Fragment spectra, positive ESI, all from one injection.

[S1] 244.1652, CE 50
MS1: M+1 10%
• 70.065(100) "C4H8N+"
• 84.081(87) "C5H10N+"
• 101.108(3)
• 116.070(4)
• 129.102(8) "C6H13N2O+"
• 130.086(10) "C6H12NO2+"
• 147.112(8) "C6H15N2O2+"
• 209.128(2)
• 244.166(4) "C11H22N3O3+ precursor"
Assignment: [M+H]+ of C11H21N3O3; a weak lead is Lysylproline, NCCCCC(N)C(=O)N1CCCC1C(=O)O or something close to it. Likely class: Carboxylic acids and derivatives. (p = 0.50). RT 13.0 min.
Structure candidates for C11H21N3O3 [M+H]+, most likely first: Lysylproline, NCCCCC(N)C(=O)N1CCCC1C(=O)O (0.17); prolyllysine, NCCCCC(NC(=O)C1CCCN1)C(=O)O (0.14); something else (0.69)

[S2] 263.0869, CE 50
• 61.011(7)
• 70.029(8) "C3H4NO+"
• 70.065(100) "C4H8N+"
• 84.044(16) "C4H6NO+"
• 86.097(8) "C5H12N+"
• 102.055(5) "C4H8NO2+"
• 130.050(9) "C5H8NO3+"
• 132.870(4)
• 167.890(3)
• 172.855(4)
Assignment: C9H15N2O7+; most likely C9H14N2O7 as [M+H]+. No structure assigned. (p = 0.85) The spectrum may be mixed. RT 13.0 min.
Structure candidates for C9H14N2O7 [M+H]+, most likely first: Glutamylaspartate, NC(CCC(=O)NC(CC(=O)O)C(=O)O)C(=O)O (0.06); beta-Asp-Glu, NC(CC(=O)NC(CCC(=O)O)C(=O)O)C(=O)O (0.04); Asp-Glu, NC(CC(=O)O)C(=O)NC(CCC(=O)O)C(=O)O (0.04); something else (0.86)

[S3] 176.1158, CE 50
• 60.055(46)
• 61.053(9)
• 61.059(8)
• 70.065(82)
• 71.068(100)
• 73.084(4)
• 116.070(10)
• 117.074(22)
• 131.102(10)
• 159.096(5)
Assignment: Fragments with one fitting formula: 116.070 C5H10NO2+, 70.065 C4H8N+. No formula scored well. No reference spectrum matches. The spectrum may be mixed. RT 13.0 min.

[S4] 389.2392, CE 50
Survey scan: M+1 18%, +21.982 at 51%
• 70.065(18) "C4H8N+"
• 84.081(100) "C5H10N+"
• 86.096(37) "C5H12N+"
• 87.922(16)
• 129.102(48) "C6H13N2O+"
• 207.224(14)
Assignment: [M+H]+ of C17H32N4O6; a weak lead is Lys-Ile-Glu, CCC(C)C(NC(=O)C(N)CCCCN)C(=O)NC(CCC(=O)O)C(=O)O or something close to it. Likely class: Polypeptides. (p = 0.51). RT 13.0 min.
Structure candidates for C17H32N4O6 [M+H]+, most likely first: Lys-Ile-Glu, CCC(C)C(NC(=O)C(N)CCCCN)C(=O)NC(CCC(=O)O)C(=O)O (0.30); Lys-Leu-Glu, CC(C)CC(NC(=O)C(N)CCCCN)C(=O)NC(CCC(=O)O)C(=O)O (0.11); something else (0.59)

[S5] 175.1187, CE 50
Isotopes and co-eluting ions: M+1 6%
• 60.055(41)
• 61.053(7)
• 61.059(7)
• 70.065(84) "C4H8N+"
• 71.068(100)
• 72.081(4)
• 116.071(10) "C5H10NO2+"
• 117.074(19)
• 131.101(10)
• 159.096(5)
Assignment: Composition C6H15N4O2+; not identified further. (p = 1.00). RT 12.9 min.

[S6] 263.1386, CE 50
• 70.029(6) "C3H4NO+"
• 70.065(100) "C4H8N+"
• 74.023(6) "C2H4NO2+"
• 84.044(21) "C4H6NO+"
• 86.096(7) "C5H12N+"
• 88.039(5) "C3H6NO2+"
• 102.055(7) "C4H8NO2+"
• 120.081(4) "C8H10N+"
• 130.050(9) "C5H8NO3+"
• 148.061(8)
Assignment: [M+H]+ of C14H18N2O3; a weak lead is Prolylyphenylalanine, O=C(O)C(Cc1ccccc1)NC(=O)C1CCCN1 or something close to it. (p = 0.50) The spectrum may be mixed. RT 13.0 min.
Structure candidates for C14H18N2O3 [M+H]+, most likely first: Prolylyphenylalanine, O=C(O)C(Cc1ccccc1)NC(=O)C1CCCN1 (0.39); something else (0.61)

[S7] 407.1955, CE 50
• 53.039(24) "C4H5+"
• 70.065(34) "C4H8N+"
• 84.081(100) "C5H10N+"
• 129.102(75) "C6H13N2O+"
• 348.967(27)
Assignment: [M+H]+ of C16H30N4O6S; a weak lead is Lys-Glu-Met, CSCCC(NC(=O)C(CCC(=O)O)NC(=O)C(N)CCCCN)C(=O)O or something close to it. A better scan would help confirm this. (p = 0.57). RT 13.0 min.
Structure candidates for C16H30N4O6S [M+H]+, most likely first: Lys-Glu-Met, CSCCC(NC(=O)C(CCC(=O)O)NC(=O)C(N)CCCCN)C(=O)O (0.57); something else (0.43)

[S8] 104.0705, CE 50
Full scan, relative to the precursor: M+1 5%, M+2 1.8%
• 43.018(5) "C2H3O+"
• 56.049(100) "C3H6N+"
• 57.033(6) "C3H5O+"
• 58.065(8) "C3H8N+"
• 61.011(51)
• 67.067(4)
• 69.034(7) "C4H5O+"
• 86.060(6) "C4H8NO+"
• 87.044(9) "C4H7O2+"
• 104.071(10) "C4H10NO2+ precursor"
Assignment: C4H10NO2+; most likely C4H9NO2 as [M+H]+. No structure assigned. (p = 0.86). RT 12.9 min.
Structure candidates for C4H9NO2 [M+H]+, most likely first: (3-aminooxetan-3-yl)methanol, NC1(CO)COC1 (0.11); something else (0.89)

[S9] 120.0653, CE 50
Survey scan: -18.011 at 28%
• 42.034(5) "C2H4N+"
• 56.049(70) "C3H6N+"
• 57.033(6) "C3H5O+"
• 74.060(72) "C3H8NO+"
• 77.038(6)
• 91.054(11)
• 93.070(19)
• 102.055(19) "C4H8NO2+"
• 103.054(100)
• 105.045(3)
Assignment: Composition C4H10NO3+; not identified further. (p = 1.00). RT 13.0 min.

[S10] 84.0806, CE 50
• 49.970(3)
• 56.049(29) "C3H6N+"
• 67.036(3)
• 84.081(100) "C5H10N+ precursor"
Assignment: C5H10N+; most likely C5H9N as [M+H]+. No structure assigned. (p = 0.84). RT 13.0 min.

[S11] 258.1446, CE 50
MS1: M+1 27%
• 70.065(18) "C4H8N+"
• 84.081(100) "C5H10N+"
• 98.096(17) "C6H12N+"
• 195.113(34) "C10H15N2O2+"
Assignment: Best ion formula, uncertain: C11H20N3O4+. (p = 0.77). RT 13.0 min.

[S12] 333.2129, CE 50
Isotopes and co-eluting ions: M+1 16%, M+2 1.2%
• 58.065(3)
• 60.044(11) "C2H6NO+"
• 72.081(5) "C4H10N+"
• 84.081(100) "C5H10N+"
• 91.054(4) "C7H7+"
• 101.107(3)
• 129.102(94) "C6H13N2O+"
• 216.134(5) "C9H18N3O3+"
• 234.145(2)
• 246.181(3)
Assignment: [M+H]+ of C14H28N4O5; a weak lead is Ser-Lys-Val, CC(C)C(NC(=O)C(CCCCN)NC(=O)C(N)CO)C(=O)O or something close to it. (p = 0.57). RT 12.9 min.
Structure candidates for C14H28N4O5 [M+H]+, most likely first: Ser-Lys-Val, CC(C)C(NC(=O)C(CCCCN)NC(=O)C(N)CO)C(=O)O (0.57); something else (0.43)

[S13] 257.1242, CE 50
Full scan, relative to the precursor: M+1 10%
• 56.049(7) "C3H6N+"
• 70.065(12) "C4H8N+"
• 74.060(17) "C3H8NO+"
• 83.061(6) "C4H7N2+"
• 95.060(8) "C5H7N2+"
• 98.060(6) "C5H8NO+"
• 98.096(28) "C6H12N+"
• 110.071(100) "C5H8N3+"
• 156.076(43) "C6H10N3O2+"
• 239.114(5) "C10H15N4O3+"
Assignment: [M+H]+ of C10H16N4O4; probably Thr-His, CC(O)C(N)C(=O)NC(Cc1cnc[nH]1)C(=O)O or a near isomer. (p = 0.72). RT 12.9 min.
Structure candidates for C10H16N4O4 [M+H]+, most likely first: Thr-His, CC(O)C(N)C(=O)NC(Cc1cnc[nH]1)C(=O)O (0.72); something else (0.28)

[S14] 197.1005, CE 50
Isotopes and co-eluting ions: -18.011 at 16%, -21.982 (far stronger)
• 64.060(57)
• 70.065(91) "C4H8N+"
• 98.060(72) "C5H8NO+"
• 128.122(58)
• 137.068(72) "C5H10N2NaO+"
• 138.054(77)
• 179.089(100) "C6H12N4NaO+"
Assignment: [M+Na]+ of C6H14N4O2; best candidate, uncertain: Arginine, NC(N)=NCCCC(N)C(=O)O. (p = 0.52). RT 13.0 min.
Structure candidates for C6H14N4O2 [M+Na]+, most likely first: Arginine, NC(N)=NCCCC(N)C(=O)O (0.52); something else (0.48)

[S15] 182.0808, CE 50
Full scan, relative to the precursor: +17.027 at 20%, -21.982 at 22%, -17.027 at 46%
• 61.059(30)
• 62.056(36)
• 74.079(100)
• 91.054(50) "C7H7+ benzyl/tropylium"
• 95.049(28) "C6H7O+ from *c1ccc(O)cc1"
• 119.049(49) "C8H7O+"
• 123.044(56) "C7H7O2+"
• 136.076(74) "C8H10NO+ tyrosine immonium"
Assignment: [M+H]+ of C9H11NO3, probably Tyrosine, NC(Cc1ccc(O)cc1)C(=O)O. (p = 0.79). RT 13.0 min.
Structure candidates for C9H11NO3 [M+H]+, most likely first: Tyrosine, NC(Cc1ccc(O)cc1)C(=O)O (0.79); something else (0.21)

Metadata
Mass spectrometer: Thermo Orbitrap Exploris 240
Run type: pooled QC
This injection: material: Bacterial cells
Title: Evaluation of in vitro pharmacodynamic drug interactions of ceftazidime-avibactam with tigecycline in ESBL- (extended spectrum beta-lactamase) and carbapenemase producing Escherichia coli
